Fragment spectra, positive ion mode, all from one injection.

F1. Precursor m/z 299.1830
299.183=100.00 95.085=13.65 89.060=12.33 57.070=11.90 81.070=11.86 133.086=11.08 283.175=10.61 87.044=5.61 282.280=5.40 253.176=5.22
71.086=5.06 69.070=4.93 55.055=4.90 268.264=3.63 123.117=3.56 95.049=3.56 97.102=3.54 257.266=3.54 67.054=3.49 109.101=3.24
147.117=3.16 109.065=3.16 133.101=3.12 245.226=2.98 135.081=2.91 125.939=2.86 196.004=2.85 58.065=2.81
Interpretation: Fragments with one fitting formula: 133.086 C6H13O3+, 95.085 C7H11+, 89.060 C4H9O2+, 81.070 C6H9+, 57.070 C4H9+. Commonly read as 133.086 (polyethylene glycol unit), 89.060 (polyethylene glycol unit), though other structures fit. Elutes at 362 s.

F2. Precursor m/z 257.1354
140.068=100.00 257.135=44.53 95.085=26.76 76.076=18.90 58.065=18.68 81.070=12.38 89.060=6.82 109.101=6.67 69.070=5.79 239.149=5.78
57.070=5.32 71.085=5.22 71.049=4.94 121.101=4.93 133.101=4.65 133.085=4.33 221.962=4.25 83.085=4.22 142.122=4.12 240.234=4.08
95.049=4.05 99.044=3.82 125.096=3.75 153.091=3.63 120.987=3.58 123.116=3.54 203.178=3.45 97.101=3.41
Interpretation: Fragments with one fitting formula: 95.085 C7H11+, 89.060 C4H9O2+, 81.070 C6H9+, 76.076 C3H10NO+, 58.065 C3H8N+. Elutes at 364 s.

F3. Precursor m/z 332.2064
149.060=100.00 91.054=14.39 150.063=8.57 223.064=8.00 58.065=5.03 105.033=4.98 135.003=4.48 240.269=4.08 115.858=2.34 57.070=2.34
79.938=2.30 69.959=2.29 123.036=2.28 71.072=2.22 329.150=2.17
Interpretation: Best ion formula, uncertain: C16H30NO6+. The call may need more than this one scan. (p = 0.80). Elutes at 365 s.

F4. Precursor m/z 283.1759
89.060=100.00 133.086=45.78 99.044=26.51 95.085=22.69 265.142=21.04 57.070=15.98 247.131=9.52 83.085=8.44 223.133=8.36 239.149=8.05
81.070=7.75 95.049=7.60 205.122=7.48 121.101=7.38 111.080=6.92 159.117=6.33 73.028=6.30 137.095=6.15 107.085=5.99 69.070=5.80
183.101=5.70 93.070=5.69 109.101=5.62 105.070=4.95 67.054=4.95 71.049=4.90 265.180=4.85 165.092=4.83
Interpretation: Tentatively Hexaethylene glycol, OCCOCCOCCOCCOCCOCCO (C12H26O7, [M+H]+). A better scan would help confirm this. (p = 0.69). Elutes at 366 s.
Ranked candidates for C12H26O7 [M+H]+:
  Hexaethylene glycol, OCCOCCOCCOCCOCCOCCO (0.69)
  something else (0.31)

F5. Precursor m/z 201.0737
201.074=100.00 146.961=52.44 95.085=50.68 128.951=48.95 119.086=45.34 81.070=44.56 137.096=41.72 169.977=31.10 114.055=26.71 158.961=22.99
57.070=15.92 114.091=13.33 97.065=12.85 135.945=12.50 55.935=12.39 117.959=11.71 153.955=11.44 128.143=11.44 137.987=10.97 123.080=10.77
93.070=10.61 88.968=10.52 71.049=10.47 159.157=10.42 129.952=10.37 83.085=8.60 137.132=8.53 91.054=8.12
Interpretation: Fragments with one fitting formula: 123.080 C8H11O+, 95.085 C7H11+, 93.070 C7H9+, 81.070 C6H9+, 57.070 C4H9+. Elutes at 367 s.

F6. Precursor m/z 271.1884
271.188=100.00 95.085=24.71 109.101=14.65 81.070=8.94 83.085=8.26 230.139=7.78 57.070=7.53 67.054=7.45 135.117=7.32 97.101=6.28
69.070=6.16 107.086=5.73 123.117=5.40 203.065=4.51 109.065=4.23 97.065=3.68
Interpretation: Fragments with one fitting formula: 95.085 C7H11+, 83.085 C6H11+, 81.070 C6H9+, 67.054 C5H7+, 57.070 C4H9+. Elutes at 372 s.

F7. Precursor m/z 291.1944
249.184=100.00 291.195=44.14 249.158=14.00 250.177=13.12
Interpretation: Mass differences fit C2H2O to 249.184. Composition C18H27O3+; not identified further. A better scan would help confirm this. (p = 0.93). Elutes at 374 s.

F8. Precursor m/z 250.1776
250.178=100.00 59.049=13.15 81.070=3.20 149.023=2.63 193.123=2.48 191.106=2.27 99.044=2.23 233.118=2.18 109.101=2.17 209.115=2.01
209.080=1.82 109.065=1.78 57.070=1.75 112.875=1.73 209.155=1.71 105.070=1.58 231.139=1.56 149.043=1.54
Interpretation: Likely formula C13H25NO2 ([M+Na]+, ion C13H25NNaO2+). Another ion of the same compound would help confirm this. (p = 0.80). Elutes at 377 s.

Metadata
MS platform: Q Exactive
This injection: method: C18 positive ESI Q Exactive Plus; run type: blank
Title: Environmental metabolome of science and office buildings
